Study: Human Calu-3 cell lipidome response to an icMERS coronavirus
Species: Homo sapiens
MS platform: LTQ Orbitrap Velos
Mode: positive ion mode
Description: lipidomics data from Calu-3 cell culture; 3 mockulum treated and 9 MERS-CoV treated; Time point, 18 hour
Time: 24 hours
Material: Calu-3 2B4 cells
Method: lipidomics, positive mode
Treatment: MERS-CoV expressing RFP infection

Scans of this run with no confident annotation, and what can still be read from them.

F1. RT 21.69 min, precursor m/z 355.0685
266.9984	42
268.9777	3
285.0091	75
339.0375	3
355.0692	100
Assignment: Likely siloxane background ion.

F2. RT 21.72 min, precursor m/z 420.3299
171.1376	43 C10H19O2+
266.2837	100 C18H36N+
Assignment: Ion formula probably C22H46NO6+.

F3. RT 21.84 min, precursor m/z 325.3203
109.1013	17 C8H13+
110.9882	12
119.8418	12
123.1164	16 C9H15+
137.1325	15 C10H17+
139.1087	11
290.3406	13
298.3100	100 C19H40NO+
312.8477	12
318.9890	12
Assignment: Ion formula probably C20H41N2O+.

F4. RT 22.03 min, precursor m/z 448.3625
96.1332	8
140.9773	7
168.9904	21
170.9837	8
171.1378	100 C10H19O2+
181.9049	10
194.1187	7
283.0443	8
329.1245	8
430.3699	31
Assignment: Ion formula probably C24H50NO6+. A better scan would help confirm this.

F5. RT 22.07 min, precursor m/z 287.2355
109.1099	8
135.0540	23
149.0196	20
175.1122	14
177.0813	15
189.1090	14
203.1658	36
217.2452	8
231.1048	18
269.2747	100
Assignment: Ion formula C20H31O+; adduct and structure open. A better scan would help confirm this. Some main peaks are unassigned, so the spectrum may be mixed.

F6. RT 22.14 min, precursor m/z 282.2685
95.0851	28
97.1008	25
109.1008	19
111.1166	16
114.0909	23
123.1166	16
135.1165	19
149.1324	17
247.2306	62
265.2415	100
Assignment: Neutral losses: NH3 to 265.2415, H2O + NH3 to 247.2306.

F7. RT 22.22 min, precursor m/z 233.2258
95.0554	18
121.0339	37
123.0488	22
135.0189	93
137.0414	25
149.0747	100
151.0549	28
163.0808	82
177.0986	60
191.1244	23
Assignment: Ion formula C17H29+; adduct and structure open. A better scan would help confirm this. Some main peaks are unassigned, so the spectrum may be mixed.

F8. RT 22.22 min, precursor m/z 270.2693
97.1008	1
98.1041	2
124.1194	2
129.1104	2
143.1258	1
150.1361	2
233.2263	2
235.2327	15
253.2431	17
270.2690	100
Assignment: Neutral losses: NH3 to 253.2431, H2O + NH3 to 235.2327.

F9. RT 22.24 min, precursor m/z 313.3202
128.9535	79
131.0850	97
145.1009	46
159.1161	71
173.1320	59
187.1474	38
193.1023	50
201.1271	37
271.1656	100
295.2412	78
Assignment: No annotation.

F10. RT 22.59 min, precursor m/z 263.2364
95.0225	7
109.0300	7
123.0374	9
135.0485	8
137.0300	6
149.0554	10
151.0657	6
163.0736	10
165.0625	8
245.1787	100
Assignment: Ion formula C18H31O+; adduct and structure open. A better scan would help confirm this. Some main peaks are unassigned, so the spectrum may be mixed.

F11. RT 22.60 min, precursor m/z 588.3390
152.0064	11 C3H3N3NaO3+
219.1739	8 C15H23O+ from *Cc1cc(C(C)(C)C)c(O)c(C(C)(C)C)c1
241.1558	3 C15H22NaO+
370.1728	27 C18H25N3NaO4+
588.3394	100 C33H47N3NaO5+ precursor
Assignment: Likely CC(C)(C)c1cc(Cn2c(=O)[nH]c(=O)n(Cc3cc(C(C)(C)C)c(O)c(C(C)(C)C)c3)c2=O)cc(C(C)(C)C)c1O (C33H47N3O5, [M+Na]+). Likely class: Benzene and substituted derivatives.
Candidates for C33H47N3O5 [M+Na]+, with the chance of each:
CC(C)(C)c1cc(Cn2c(=O)[nH]c(=O)n(Cc3cc(C(C)(C)C)c(O)c(C(C)(C)C)c3)c2=O)cc(C(C)(C)C)c1O: 75%
something else: 25%

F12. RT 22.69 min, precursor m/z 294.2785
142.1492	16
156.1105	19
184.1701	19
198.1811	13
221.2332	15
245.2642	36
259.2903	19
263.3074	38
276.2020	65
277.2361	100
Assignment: Ion formula C19H36NO+; adduct and structure open. A better scan would help confirm this. Some main peaks are unassigned, so the spectrum may be mixed.

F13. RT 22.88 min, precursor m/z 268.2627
97.1008	12 C7H13+
111.1166	8 C8H15+
114.0911	10 C6H12NO+
128.1068	8 C7H14NO+
135.1168	11 C10H15+
149.1323	10
163.1479	8
233.2263	36 C17H29+
251.2367	30 C17H31O+
268.2631	100 C17H34NO+ precursor
Assignment: Tentatively the lipid FA 17:1 amide (C17H33NO, [M+H]+).

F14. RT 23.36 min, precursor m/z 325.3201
95.0857	44 C7H11+
97.1005	39 C7H13+
109.1009	94 C8H13+
111.1162	44 C8H15+
121.1012	50 C9H13+
123.1162	85 C9H15+
151.1481	73 C11H19+
265.9883	36
266.9886	100
307.2619	38
Assignment: Ion formula probably C20H41N2O+. A better scan would help confirm this.
Candidates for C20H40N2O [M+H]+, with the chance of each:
[(Z)-nonadec-9-enyl]urea, CCCCCCCCCC=CCCCCCCCCNC(N)=O: 4%
20-aminoicos-9-enamide, NCCCCCCCCCCC=CCCCCCCCC(N)=O: 3%
something else: 93%

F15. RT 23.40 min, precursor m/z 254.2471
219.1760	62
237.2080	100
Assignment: Ion formula C16H32NO+; adduct and structure open. A better scan would help confirm this.

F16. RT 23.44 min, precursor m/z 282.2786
95.0851	13 C7H11+
97.1007	19 C7H13+
109.1008	12 C8H13+
111.1165	11 C8H15+
114.0910	17 C6H12NO+
135.1165	15 C10H15+
149.1321	13 C11H17+
247.2434	21
265.2539	14
282.2789	100 C18H36NO+ precursor
Assignment: Ion formula C18H36NO+; adduct and structure open. Likely class: Fatty Acyls.

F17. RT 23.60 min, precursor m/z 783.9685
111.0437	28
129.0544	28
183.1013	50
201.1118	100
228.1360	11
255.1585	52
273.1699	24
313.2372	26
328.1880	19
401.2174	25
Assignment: Small ions: 129.0544 C6H9O3+, 111.0437 C6H7O2+.

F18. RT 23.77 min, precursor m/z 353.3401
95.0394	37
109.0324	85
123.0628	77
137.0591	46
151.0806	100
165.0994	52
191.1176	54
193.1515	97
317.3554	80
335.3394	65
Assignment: Ion formula C23H45O2+; adduct and structure open. A better scan would help confirm this. Some main peaks are unassigned, so the spectrum may be mixed.

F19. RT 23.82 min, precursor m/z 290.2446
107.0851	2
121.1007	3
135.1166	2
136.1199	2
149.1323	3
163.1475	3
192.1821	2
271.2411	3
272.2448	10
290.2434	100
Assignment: Not annotated.

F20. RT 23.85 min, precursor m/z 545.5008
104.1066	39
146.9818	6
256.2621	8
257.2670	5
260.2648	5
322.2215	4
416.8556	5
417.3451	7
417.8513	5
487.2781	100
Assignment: Ion formula probably C33H66N2NaO2+. This ion alone may not settle the call. Some main peaks are unassigned, so the spectrum may be mixed.

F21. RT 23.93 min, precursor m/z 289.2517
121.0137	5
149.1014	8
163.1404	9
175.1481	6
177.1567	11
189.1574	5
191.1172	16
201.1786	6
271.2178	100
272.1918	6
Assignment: Ion formula C20H33O+; adduct and structure open. A better scan would help confirm this. Some main peaks are unassigned, so the spectrum may be mixed.

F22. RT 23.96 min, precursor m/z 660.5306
155.0101	44 C3H8O5P+
256.2628	100 C16H34NO+
Assignment: Ion formula probably C37H75NO6P+.

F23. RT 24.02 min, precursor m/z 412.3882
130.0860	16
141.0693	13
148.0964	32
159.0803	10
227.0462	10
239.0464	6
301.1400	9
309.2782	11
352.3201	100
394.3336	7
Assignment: Small ions: 148.0964 C6H14NO3+, 141.0693 C11H9+, 130.0860 C6H12NO2+.

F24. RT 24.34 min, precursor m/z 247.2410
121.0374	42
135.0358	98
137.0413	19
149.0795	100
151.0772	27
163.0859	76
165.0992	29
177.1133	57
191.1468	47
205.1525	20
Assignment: Ion formula C18H31+; adduct and structure open. A better scan would help confirm this. Some main peaks are unassigned, so the spectrum may be mixed.

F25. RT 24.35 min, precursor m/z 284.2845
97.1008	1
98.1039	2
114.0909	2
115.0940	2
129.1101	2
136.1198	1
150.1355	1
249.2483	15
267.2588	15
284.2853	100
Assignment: Neutral losses: NH3 to 267.2588, H2O + NH3 to 249.2483.

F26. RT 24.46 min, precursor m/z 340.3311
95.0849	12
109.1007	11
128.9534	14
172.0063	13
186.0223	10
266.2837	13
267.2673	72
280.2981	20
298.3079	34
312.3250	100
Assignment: Small ions: 109.1007 C8H13+, 95.0849 C7H11+.

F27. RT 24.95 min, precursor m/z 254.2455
95.0851	10 C7H11+
97.1008	17 C7H13+
114.0910	14 C6H12NO+
128.1067	11 C7H14NO+
135.1166	16 C10H15+
149.1322	15
163.1479	11
219.2104	45 C16H27+
237.2209	33 C16H29O+
254.2473	100 C16H32NO+ precursor
Assignment: Tentatively the lipid FA 16:1 amide (C16H31NO, [M+H]+).

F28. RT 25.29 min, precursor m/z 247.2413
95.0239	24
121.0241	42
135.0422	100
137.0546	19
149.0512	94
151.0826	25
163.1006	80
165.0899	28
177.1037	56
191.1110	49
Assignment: Ion formula C18H31+; adduct and structure open. A better scan would help confirm this. Some main peaks are unassigned, so the spectrum may be mixed.

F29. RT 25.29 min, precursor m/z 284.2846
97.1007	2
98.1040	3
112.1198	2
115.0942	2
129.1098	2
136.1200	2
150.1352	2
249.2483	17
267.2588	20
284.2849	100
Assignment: Neutral losses: NH3 to 267.2588, H2O + NH3 to 249.2483.

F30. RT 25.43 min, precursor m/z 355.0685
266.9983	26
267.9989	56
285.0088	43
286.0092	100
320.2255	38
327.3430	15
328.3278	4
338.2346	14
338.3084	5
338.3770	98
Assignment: Likely siloxane background ion. A better scan would help confirm this.

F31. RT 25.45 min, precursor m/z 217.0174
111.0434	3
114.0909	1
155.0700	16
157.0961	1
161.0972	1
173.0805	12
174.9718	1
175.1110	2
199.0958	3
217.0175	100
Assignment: No confident match or formula.

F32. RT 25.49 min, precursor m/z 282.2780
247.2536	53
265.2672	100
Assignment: Ion formula C18H36NO+; adduct and structure open. A better scan would help confirm this. Some main peaks are unassigned, so the spectrum may be mixed.

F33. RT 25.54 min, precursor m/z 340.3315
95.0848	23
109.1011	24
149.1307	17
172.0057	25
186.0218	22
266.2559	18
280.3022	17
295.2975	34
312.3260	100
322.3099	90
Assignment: Small ions: 109.1011 C8H13+, 95.0848 C7H11+.

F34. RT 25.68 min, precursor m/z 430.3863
311.2938	100 C20H39O2+
430.3885	87 C25H52NO4+ precursor
Assignment: Ion formula probably C25H52NO4+. A better scan would help confirm this.
